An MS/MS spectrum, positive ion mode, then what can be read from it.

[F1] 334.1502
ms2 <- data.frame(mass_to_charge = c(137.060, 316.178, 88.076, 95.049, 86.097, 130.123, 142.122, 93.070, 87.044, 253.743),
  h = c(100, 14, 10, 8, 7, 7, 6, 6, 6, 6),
  annotation = c("C8H9O2+", NA, NA, "C6H7O+", NA, NA, NA, "C7H9+", "C4H7O2+", NA))
Identity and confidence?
Tentatively vanilloloside, COc1cc(CO)ccc1OC1OC(CO)C(O)C(O)C1O or a related isomer (C14H20O8, [M+NH4]+). Estimated probability 0.64. It comes off at 32 s.
Candidates for C14H20O8 [M+NH4]+, with the chance of each: vanilloloside, COc1cc(CO)ccc1OC1OC(CO)C(O)C(O)C1O (0.16); COc1ccc(CO)c(OC2OC(CO)C(O)C(O)C2O)c1 (0.03); none of these (0.81)

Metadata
Organism listed for the study: Homo sapiens
Acquired on: Q Exactive
This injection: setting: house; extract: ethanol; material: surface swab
Study: Homechem LCMS data
